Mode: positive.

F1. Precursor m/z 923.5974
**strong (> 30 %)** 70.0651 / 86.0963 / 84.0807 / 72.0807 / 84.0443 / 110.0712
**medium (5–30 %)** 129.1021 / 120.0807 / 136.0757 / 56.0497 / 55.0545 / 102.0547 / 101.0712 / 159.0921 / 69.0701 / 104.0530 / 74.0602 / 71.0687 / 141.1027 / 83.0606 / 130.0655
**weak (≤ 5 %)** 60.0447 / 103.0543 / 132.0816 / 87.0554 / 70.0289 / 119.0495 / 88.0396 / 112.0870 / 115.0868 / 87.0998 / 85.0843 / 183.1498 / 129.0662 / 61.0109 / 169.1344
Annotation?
Low-mass fragments fit 159.0921 C10H11N2+, 141.1027 C7H13N2O+, 136.0757 C8H10NO+, 130.0655 C9H8N+, 129.1021 C6H13N2O+, 120.0807 C8H10N+, 110.0712 C5H8N3+, 102.0547 C4H8NO2+, 101.0712 C4H9N2O+, 86.0963 C5H12N+, 84.0807 C5H10N+, 84.0443 C4H6NO+, 83.0606 C4H7N2+, 74.0602 C3H8NO+, 72.0807 C4H10N+, 70.0651 C4H8N+, 69.0701 C5H9+, 56.0497 C3H6N+, 55.0545 C4H7+. No confident formula. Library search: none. RT 5.0 min.

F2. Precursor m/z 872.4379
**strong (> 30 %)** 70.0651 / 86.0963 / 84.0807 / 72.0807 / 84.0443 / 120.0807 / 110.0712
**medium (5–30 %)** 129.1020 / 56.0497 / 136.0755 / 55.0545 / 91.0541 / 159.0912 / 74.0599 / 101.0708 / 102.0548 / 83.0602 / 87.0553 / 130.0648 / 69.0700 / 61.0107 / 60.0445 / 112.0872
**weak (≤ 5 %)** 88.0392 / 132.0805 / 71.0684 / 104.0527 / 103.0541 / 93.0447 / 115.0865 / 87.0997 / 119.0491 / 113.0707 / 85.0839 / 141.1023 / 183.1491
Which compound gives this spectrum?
Low-mass fragments fit 159.0912 C10H11N2+, 136.0755 C8H10NO+, 130.0648 C9H8N+, 129.1020 C6H13N2O+, 120.0807 C8H10N+, 110.0712 C5H8N3+, 102.0548 C4H8NO2+, 101.0708 C4H9N2O+, 91.0541 C7H7+, 87.0553 C3H7N2O+, 86.0963 C5H12N+, 84.0807 C5H10N+, 84.0443 C4H6NO+, 83.0602 C4H7N2+, 74.0599 C3H8NO+, 72.0807 C4H10N+, 70.0651 C4H8N+, 69.0700 C5H9+, 60.0445 C2H6NO+, 56.0497 C3H6N+, 55.0545 C4H7+. No confident formula. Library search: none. RT 5.1 min.

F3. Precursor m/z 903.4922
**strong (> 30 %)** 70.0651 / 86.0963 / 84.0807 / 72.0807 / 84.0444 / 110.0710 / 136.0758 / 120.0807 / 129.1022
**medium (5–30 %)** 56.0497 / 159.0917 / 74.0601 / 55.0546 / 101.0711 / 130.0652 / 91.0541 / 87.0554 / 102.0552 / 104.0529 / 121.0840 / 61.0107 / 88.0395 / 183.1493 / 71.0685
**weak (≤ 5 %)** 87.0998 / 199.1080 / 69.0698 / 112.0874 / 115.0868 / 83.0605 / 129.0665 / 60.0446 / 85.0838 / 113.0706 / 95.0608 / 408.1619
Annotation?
Low-mass fragments fit 159.0917 C10H11N2+, 136.0758 C8H10NO+, 130.0652 C9H8N+, 129.1022 C6H13N2O+, 120.0807 C8H10N+, 110.0710 C5H8N3+, 102.0552 C4H8NO2+, 101.0711 C4H9N2O+, 91.0541 C7H7+, 88.0395 C3H6NO2+, 87.0554 C3H7N2O+, 86.0963 C5H12N+, 84.0807 C5H10N+, 84.0444 C4H6NO+, 74.0601 C3H8NO+, 72.0807 C4H10N+, 70.0651 C4H8N+, 56.0497 C3H6N+, 55.0546 C4H7+. No confident formula. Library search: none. RT 5.1 min.

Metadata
Organism or sample type: Mus musculus
Acquired on: Q Exactive
Extract: 70% methanol
Material: ileum
Title: BAAT knockout mouse metabolome
Keywords: Mouse, bile acid, BAAT
